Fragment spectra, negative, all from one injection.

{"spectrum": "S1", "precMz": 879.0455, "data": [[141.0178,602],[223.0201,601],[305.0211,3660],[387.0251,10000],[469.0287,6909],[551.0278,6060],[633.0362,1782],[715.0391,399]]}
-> Probably not a sample metabolite as such: salt cluster ion, C22H33O22Na10-. Retention 301 s.

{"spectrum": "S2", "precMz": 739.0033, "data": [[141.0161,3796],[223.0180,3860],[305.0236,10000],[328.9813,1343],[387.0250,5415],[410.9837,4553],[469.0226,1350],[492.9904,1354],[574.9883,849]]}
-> Probably not a sample metabolite as such: salt cluster ion, C14H23N2O21Na8-. A better scan would help confirm this. Retention 301 s.

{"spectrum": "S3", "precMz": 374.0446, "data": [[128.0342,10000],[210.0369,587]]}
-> Ranked ion formulas (unconfirmed): C16H12N3O6S- (score 0.49, explains 92%). Retention 308 s.

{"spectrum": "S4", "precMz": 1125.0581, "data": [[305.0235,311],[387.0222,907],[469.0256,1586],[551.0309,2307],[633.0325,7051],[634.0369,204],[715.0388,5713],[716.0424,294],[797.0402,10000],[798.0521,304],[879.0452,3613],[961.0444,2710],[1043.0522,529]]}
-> Probably not a sample metabolite as such: salt cluster ion, C28H42O28Na13-. Retention 303 s.

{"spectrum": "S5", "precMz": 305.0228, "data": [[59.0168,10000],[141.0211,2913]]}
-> Probably not a sample metabolite as such: salt cluster ion, C8H12O8Na3-. A better scan would help confirm this. Retention 301 s.

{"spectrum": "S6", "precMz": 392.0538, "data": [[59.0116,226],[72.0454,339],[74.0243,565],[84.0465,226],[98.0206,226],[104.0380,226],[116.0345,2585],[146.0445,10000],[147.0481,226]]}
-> Ranked ion formulas (unconfirmed): C16H14N3O7S- (score 0.15, explains 87%). Small ions: 116.0345 C4H6NO3-, 74.0243 C2H4NO2-. Retention 312 s.

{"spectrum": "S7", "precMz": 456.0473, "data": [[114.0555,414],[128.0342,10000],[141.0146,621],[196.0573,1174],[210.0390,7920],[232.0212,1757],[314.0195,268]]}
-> Ranked ion formulas (unconfirmed): C13H19N3O11PS- (score 0.23, explains 100%). Retention 308 s.

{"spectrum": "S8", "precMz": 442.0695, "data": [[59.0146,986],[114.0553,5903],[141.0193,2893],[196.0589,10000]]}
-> Ranked ion formulas (unconfirmed): C21H17NO8P- (score 0.52, explains 100%). The first would be C21H18NO8P as [M-H]-. Under C21H17NO8P-: fragment formulas: 141.0193 C6H5O4-, 114.0553 C5H8NO2-, 59.0146 C2H3O2-. Retention 307 s.

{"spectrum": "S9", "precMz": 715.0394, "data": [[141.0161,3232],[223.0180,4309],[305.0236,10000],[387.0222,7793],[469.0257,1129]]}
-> Probably not a sample metabolite as such: salt cluster ion, C18H27O18Na8-. Retention 301 s.

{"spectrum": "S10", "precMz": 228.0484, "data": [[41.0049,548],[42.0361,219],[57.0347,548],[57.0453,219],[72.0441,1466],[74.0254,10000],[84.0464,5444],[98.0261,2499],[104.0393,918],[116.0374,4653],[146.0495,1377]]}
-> Best ion formula, uncertain: C7H9F3NO4-. Another ion of the same compound would help confirm this. Retention 311 s.
Peaks:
57.0347 C3H5O- (loss of C4H4F3NO3)
74.0254 C2H4NO2- (loss of C5H5F3O2)
84.0464 C4H6NO- (loss of C3H3F3O3)
98.0261 CH5FNO3- (loss of C6H4F2O)

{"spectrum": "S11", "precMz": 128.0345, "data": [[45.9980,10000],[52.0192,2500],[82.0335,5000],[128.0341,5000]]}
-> Composition C5H6NO3-; not identified further. A better scan would help confirm this. Much of the strong signal is not assigned to this ion. Retention 309 s.

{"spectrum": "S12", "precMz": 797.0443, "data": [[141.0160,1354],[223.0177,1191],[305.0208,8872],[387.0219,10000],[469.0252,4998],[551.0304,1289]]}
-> Probably not a sample metabolite as such: salt cluster ion, C20H30O20Na9-. Retention 307 s.

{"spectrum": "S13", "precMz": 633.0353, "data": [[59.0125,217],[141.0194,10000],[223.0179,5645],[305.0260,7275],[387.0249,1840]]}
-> Probably not a sample metabolite as such: salt cluster ion, C16H24O16Na7-. Retention 303 s.

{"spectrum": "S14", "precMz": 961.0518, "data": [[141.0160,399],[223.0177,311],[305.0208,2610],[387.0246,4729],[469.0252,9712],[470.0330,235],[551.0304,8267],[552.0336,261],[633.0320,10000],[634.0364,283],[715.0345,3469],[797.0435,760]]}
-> Probably not a sample metabolite as such: salt cluster ion, C24H36O24Na11-. Retention 307 s.

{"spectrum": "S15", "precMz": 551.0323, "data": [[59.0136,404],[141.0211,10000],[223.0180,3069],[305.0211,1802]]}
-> Probably not a sample metabolite as such: salt cluster ion, C14H21O14Na6-. Retention 300 s.

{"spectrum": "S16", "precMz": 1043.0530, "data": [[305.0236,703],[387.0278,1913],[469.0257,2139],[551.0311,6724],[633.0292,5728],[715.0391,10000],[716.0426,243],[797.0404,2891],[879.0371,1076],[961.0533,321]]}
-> Probably not a sample metabolite as such: salt cluster ion, C26H39O26Na12-. Retention 302 s.

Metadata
Organism or sample type: Homo sapiens
MS platform: ABI Sciex 6600 TripleTOF
Material: Cultured cells
Genotype: circLARP2 knockout
Strain: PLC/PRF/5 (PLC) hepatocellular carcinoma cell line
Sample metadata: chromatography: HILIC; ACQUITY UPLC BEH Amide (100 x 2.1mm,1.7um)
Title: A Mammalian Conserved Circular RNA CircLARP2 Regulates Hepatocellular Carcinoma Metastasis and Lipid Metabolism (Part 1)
